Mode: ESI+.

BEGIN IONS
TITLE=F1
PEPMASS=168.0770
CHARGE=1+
81.0449 1
95.0604 100 C5H7N2+ (loss of C2H3NO2)
96.0443 1
96.0633 2
107.0603 3
122.0713 1
124.0869 11 C6H10N3+ (loss of CO2)
138.0549 2
145.0347 1
168.0770 52 C7H10N3O2+ precursor
END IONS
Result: [M+H]+ of C7H9N3O2, probably Spinacine, O=C(O)C1Cc2[nH]cnc2CN1. (p = 0.86). Retention time: 0.2 min.
Structure candidates for C7H9N3O2 [M+H]+, most likely first: Spinacine, O=C(O)C1Cc2[nH]cnc2CN1 (0.86); something else (0.14)

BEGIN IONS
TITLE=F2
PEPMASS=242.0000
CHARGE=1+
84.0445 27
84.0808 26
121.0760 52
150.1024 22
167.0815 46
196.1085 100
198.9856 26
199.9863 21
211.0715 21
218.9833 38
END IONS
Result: Likely inorganic or metal-containing ion. A better scan would help confirm this. (p = 0.75). Retention time: 0.3 min.

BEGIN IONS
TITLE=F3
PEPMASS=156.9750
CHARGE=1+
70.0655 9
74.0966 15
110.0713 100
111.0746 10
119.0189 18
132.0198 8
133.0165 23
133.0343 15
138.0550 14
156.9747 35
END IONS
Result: No formula scored well. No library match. Retention time: 0.3 min.

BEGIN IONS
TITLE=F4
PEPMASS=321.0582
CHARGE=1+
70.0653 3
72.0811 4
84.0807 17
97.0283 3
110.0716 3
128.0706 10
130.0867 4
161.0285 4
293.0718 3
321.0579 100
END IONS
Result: Likely inorganic or metal-containing ion. A better scan would help confirm this. (p = 0.78). Retention time: 0.3 min.

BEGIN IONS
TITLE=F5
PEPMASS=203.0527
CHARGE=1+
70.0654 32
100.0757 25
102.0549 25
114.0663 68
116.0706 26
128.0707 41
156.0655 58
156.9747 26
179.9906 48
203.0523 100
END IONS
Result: No formula scored well. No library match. Retention time: 0.3 min.

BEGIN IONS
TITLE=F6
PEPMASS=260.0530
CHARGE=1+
70.0655 23 C4H8N+
84.0444 24 C4H6NO+
84.0808 88 C5H10N+
114.0664 58
129.1022 22
130.0861 24 C6H12NO2+
144.1017 13
147.1131 22
242.1019 12
260.0529 100 C6H15NO8P+ precursor
END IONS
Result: Ion formula probably C6H15NO8P+. The call may need more than this one scan. (p = 0.75). Retention time: 0.3 min.
Structure candidates for C6H14NO8P [M+H]+, most likely first: glycero-3-phosphoserine, NC(COP(=O)(O)OCC(O)CO)C(=O)O (0.46); something else (0.54)

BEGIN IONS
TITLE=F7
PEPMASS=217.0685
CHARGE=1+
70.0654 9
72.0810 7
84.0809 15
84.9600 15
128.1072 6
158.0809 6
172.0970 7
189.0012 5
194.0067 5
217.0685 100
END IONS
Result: Fragments with one fitting formula: 70.0654 C4H8N+. No formula scored well. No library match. Retention time: 0.3 min.

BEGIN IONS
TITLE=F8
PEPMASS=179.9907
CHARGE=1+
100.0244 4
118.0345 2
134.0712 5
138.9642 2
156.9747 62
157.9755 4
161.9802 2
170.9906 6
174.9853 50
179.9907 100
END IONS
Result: Likely inorganic or metal-containing ion. (p = 0.80). Retention time: 0.3 min.

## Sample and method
Source: Mus musculus
MS platform: Q Exactive
Preparation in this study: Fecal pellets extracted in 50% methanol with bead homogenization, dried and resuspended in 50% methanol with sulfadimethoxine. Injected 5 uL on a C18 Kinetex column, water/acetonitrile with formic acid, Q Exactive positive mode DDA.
Sample metadata: material: feces; setting: chronic disruption of rhythms; treatment: vehicle (borate-buffered saline); social defeat: SD; method: C18 reverse phase, positive mode, Q Exactive; time: day 48; strain: C57BL/6N; latitude and longitude as deposited: 40.10 N, 107.25 W
Project: ONR Primary - Stool
Tags: GNPS, stool, sleep, metabolomics
